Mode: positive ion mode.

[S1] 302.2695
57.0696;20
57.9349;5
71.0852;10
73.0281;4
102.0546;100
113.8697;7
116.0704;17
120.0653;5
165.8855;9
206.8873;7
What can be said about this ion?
Tentatively CCCCCCCCCCCCCNC(C(=O)O)C(C)O or a related isomer (C17H35NO3, [M+H]+). Likely class: Carboxylic acids and derivatives. Estimated probability 0.59. Retention time: 9.5 min.
Annotated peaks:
- 120.0653 C4H10NO3+
- 116.0704 C5H10NO2+
- 102.0546 C4H8NO2+
- 73.0281 C3H5O2+
- 71.0852 C5H11+
- 57.0696 C4H9+
Structure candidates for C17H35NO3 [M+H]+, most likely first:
- CCCCCCCCCCCCCNC(C(=O)O)C(C)O, p=0.59
- not listed, p=0.41

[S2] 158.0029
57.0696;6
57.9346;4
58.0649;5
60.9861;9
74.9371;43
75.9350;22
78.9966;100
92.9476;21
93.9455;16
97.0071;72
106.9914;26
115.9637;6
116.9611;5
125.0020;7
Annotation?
No confident formula. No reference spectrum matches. Retention time: 7.9 min.

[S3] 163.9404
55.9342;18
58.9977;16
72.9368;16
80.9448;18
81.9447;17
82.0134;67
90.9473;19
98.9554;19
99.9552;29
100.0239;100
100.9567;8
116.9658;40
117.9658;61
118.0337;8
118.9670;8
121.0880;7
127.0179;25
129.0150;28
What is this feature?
Likely inorganic or metal-containing ion. Estimated probability 0.80. Retention time: 5.3 min.

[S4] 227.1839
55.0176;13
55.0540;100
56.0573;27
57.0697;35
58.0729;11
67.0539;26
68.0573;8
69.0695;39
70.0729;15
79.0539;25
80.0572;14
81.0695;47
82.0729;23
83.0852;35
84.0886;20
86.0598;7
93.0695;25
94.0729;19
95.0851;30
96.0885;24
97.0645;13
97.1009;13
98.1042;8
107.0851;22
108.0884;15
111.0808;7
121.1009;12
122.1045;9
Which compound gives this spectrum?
The ion is C13H24NO2+. What was isolated is the M+1 isotope of that ion. Estimated probability 0.98. Retention time: 7.4 min.

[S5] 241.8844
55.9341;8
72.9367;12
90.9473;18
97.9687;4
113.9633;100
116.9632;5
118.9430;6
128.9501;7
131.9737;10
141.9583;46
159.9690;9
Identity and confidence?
Likely inorganic or metal-containing ion. Estimated probability 0.80. Retention time: 7.9 min.

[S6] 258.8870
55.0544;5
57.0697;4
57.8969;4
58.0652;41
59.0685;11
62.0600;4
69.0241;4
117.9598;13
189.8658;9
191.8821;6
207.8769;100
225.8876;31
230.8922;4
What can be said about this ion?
Likely inorganic or metal-containing ion. This scan alone may not settle the call. Estimated probability 0.78. Retention time: 10.9 min.

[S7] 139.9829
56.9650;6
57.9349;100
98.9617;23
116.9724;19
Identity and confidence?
Likely inorganic or metal-containing ion. Estimated probability 0.80. Retention time: 9.1 min.

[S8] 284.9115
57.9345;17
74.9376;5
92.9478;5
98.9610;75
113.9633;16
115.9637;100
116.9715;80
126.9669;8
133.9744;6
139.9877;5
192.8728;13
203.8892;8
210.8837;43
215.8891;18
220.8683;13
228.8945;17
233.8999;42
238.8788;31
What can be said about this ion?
Likely inorganic or metal-containing ion. Estimated probability 0.80. Retention time: 11.1 min.

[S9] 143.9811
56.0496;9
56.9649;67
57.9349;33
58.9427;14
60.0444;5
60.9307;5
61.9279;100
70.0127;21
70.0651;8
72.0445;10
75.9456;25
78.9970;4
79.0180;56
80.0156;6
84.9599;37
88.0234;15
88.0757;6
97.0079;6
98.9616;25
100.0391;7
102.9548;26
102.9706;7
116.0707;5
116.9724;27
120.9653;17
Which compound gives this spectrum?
Likely inorganic or metal-containing ion. Estimated probability 0.80. Retention time: 9.7 min.

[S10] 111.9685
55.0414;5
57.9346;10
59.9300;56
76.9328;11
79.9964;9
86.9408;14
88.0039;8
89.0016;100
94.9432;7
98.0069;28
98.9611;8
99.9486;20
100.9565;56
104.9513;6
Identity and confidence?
Likely inorganic or metal-containing ion. Estimated probability 0.80. Retention time: 11.2 min.

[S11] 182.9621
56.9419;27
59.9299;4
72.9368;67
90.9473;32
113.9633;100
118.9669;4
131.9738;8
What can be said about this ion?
Likely inorganic or metal-containing ion. Estimated probability 0.80. Retention time: 7.6 min.

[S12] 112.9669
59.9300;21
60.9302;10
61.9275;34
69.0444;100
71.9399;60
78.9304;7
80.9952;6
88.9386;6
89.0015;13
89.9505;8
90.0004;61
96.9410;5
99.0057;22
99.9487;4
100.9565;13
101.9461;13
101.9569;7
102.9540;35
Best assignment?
Likely inorganic or metal-containing ion. Estimated probability 0.80. Retention time: 8.1 min.

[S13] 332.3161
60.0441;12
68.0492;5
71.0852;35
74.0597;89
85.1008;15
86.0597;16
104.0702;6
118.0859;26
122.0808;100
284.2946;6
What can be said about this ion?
C19H42NO3+; most likely C19H42NO3 as [M]+. No structure assigned. Estimated probability 0.86. Retention time: 10.8 min.
Annotated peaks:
- 284.2946 C18H38NO+ loss of CH4O2
- 122.0808 C4H12NO3+
- 118.0859 C5H12NO2+
- 104.0702 C4H10NO2+
- 86.0597 C4H8NO+
- 85.1008 C6H13+
- 74.0597 C3H8NO+
- 71.0852 C5H11+
- 68.0492 C4H6N+
- 60.0441 C2H6NO+
Structure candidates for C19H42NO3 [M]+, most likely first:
- CCCCCCCCCCCCCCC[N+](O)(CCO)CCO (in silico), p=0.20
- not listed, p=0.80

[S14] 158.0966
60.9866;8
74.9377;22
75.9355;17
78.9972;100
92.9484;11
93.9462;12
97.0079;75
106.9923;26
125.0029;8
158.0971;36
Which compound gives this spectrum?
Tentative composition C11H12N+. This spectrum alone may not be enough to confirm it. Much of the strong signal is not assigned to this ion. Retention time: 5.4 min.

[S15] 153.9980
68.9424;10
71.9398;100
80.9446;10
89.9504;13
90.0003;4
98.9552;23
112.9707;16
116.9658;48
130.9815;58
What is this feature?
Likely inorganic or metal-containing ion. Estimated probability 0.80. Retention time: 5.4 min.

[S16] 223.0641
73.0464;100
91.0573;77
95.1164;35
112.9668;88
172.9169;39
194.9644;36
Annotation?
Likely metal adduct ion. This scan alone may not settle the call. Estimated probability 0.82. Retention time: 10.9 min.

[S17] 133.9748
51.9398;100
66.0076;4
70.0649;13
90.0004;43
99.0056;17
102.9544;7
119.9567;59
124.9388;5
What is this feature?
Likely inorganic or metal-containing ion. Estimated probability 0.80. Retention time: 11.1 min.

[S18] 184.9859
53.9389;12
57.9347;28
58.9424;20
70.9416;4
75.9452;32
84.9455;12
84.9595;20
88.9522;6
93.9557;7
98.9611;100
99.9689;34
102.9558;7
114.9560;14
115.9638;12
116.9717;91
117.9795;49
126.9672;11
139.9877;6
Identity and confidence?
Likely inorganic or metal-containing ion. Estimated probability 0.80. Retention time: 7.0 min.

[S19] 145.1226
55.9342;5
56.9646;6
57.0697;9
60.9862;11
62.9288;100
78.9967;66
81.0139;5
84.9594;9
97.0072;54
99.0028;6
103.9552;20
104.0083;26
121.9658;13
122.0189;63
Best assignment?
C8H17O2+; most likely C8H16O2 as [M+H]+. No structure assigned. Much of the strong signal is not assigned to this ion. Retention time: 5.7 min.

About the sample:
Run type: blank
Method: Orbitrap ID-X, LC-MS/MS
Data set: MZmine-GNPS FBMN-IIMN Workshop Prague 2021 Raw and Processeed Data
